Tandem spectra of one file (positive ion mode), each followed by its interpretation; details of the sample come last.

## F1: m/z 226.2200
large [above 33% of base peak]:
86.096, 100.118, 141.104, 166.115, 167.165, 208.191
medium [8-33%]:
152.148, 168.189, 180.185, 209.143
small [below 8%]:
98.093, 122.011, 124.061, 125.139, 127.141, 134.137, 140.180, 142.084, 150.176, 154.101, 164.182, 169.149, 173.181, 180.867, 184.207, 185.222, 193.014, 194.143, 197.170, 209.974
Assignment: Not annotated. RT 6.1 min.

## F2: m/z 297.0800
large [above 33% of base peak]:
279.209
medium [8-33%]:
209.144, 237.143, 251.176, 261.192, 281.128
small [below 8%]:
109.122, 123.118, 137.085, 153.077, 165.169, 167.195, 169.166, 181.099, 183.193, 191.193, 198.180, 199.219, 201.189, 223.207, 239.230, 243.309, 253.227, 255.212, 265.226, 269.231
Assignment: Likely siloxane background ion. A better scan would help confirm this. RT 7.6 min.

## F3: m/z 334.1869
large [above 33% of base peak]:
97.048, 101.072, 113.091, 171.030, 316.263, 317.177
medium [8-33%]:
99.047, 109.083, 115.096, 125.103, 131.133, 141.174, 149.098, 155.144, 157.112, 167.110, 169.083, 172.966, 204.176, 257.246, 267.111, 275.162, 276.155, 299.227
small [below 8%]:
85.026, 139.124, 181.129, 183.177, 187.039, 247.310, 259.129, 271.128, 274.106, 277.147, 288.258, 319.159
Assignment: Low-mass fragments fit 139.124 C8H15N2+, 101.072 C4H9N2O+. RT 6.7 min.

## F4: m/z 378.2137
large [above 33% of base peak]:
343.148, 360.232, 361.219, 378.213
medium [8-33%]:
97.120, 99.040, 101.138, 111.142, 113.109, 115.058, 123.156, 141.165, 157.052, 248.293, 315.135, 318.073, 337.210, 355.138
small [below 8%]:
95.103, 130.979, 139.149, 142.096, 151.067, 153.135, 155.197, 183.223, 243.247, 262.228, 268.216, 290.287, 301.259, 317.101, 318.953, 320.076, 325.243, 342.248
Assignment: Low-mass fragments fit 141.165 C10H21+, 139.149 C10H19+, 113.109 C6H13N2+. RT 4.6 min.

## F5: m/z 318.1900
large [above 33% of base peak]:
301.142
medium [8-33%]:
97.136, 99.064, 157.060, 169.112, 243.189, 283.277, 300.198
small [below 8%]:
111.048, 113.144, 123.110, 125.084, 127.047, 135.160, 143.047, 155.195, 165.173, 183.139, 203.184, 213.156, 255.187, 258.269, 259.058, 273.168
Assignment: Composition C15H28NO6+; not identified further. A better scan would help confirm this. Much of the strong signal is not assigned to this ion. RT 5.7 min.

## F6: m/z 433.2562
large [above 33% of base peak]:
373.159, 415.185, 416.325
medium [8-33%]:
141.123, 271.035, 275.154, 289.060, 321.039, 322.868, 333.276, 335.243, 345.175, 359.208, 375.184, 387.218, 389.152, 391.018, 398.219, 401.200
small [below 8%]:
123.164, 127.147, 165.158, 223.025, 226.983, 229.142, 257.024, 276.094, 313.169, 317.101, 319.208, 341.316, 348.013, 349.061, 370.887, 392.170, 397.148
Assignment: Neutral losses: H2O + NH3 to 398.219, C2H6O to 387.218. RT 3.4 min.

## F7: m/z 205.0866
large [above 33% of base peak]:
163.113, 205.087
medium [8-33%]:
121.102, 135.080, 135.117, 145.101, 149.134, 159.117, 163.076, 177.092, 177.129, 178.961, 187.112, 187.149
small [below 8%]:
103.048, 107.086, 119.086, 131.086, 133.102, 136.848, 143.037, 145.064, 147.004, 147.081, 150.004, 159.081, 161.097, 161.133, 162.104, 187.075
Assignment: Best ion formula, uncertain: C12H13O3+. A better scan would help confirm this. RT 3.9 min.

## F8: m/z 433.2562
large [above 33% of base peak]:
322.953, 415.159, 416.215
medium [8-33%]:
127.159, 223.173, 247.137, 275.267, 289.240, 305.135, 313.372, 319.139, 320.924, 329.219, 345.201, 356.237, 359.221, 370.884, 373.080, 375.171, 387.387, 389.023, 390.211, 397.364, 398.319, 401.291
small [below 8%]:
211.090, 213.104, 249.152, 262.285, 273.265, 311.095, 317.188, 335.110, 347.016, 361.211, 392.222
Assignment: Best ion formula, uncertain: C25H37O6+. A better scan would help confirm this. Much of the strong signal is not assigned to this ion. RT 1.4 min.

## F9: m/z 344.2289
large [above 33% of base peak]:
133.086 [C6H13O3+]
medium [8-33%]:
104.992, 177.113 [C8H17O4+], 262.983, 327.203 [C14H31O8+]
small [below 8%]:
98.919, 107.857, 128.954, 139.141, 154.064, 239.151 [C10H23O6+], 256.125, 262.900, 269.701, 283.179, 318.774, 337.870
Assignment: Likely heptaethylene glycol, OCCOCCOCCOCCOCCOCCOCCO (C14H30O8, [M+NH4]+). A better scan would help confirm this. RT 2.5 min.
Chance of each structure for C14H30O8 [M+NH4]+: heptaethylene glycol, OCCOCCOCCOCCOCCOCCOCCO: 0.86; other: 0.14

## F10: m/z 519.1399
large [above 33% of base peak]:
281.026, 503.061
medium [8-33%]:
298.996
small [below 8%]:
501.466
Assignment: Likely siloxane background ion. A better scan would help confirm this. RT 8.6 min.

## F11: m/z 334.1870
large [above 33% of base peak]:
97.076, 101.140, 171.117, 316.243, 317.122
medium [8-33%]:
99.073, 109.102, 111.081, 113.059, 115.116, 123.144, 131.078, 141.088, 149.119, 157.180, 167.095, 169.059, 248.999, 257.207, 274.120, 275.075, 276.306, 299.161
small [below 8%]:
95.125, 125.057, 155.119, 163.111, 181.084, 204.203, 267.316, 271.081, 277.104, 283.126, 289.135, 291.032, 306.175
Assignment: Low-mass fragments fit 109.102 C8H13+, 97.076 C5H9N2+. RT 8.1 min.

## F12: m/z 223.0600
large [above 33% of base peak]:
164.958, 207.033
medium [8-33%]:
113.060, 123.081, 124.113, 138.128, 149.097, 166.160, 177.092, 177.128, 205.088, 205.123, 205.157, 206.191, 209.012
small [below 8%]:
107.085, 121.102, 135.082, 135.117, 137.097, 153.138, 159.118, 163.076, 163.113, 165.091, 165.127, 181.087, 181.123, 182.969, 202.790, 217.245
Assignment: Probably not a sample metabolite as such: magnesium adduct ion, MgC5H15N2O4S+. RT 7.6 min.

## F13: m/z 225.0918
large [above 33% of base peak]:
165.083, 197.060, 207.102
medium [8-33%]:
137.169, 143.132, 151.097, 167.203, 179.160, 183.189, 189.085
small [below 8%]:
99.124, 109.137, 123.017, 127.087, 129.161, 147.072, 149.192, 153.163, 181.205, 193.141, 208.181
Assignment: Composition C15H13O2+; not identified further. A better scan would help confirm this. Much of the strong signal is not assigned to this ion. RT 4.4 min.

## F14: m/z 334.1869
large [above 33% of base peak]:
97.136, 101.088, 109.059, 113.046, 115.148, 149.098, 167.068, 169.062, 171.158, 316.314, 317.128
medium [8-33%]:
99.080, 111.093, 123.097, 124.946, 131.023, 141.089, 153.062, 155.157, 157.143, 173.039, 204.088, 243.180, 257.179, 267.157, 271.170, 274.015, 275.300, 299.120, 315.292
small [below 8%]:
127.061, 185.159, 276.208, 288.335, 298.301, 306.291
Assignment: Low-mass fragments fit 115.148 C8H19+, 111.093 C6H11N2+. RT 4.5 min.

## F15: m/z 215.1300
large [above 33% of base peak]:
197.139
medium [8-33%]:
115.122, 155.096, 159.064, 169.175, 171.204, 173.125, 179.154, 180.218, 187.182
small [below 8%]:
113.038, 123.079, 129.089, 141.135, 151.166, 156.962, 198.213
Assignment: Neutral losses: HCl to 179.154. Low-mass fragments fit 115.122 C6H15N2+. RT 2.9 min.

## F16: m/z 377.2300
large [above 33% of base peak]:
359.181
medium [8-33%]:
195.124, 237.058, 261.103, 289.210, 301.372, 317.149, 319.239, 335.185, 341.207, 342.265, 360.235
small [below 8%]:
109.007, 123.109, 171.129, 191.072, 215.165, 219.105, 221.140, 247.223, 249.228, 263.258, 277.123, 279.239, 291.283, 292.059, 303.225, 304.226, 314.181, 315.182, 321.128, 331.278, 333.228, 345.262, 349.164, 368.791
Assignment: Neutral losses: 2 H2O to 341.207, C3H6 to 335.185. RT 5.0 min.

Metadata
Acquired on: LTQ Velos ETD
This injection: run type: blank; method: lipidomics LC-MS/MS positive mode
Data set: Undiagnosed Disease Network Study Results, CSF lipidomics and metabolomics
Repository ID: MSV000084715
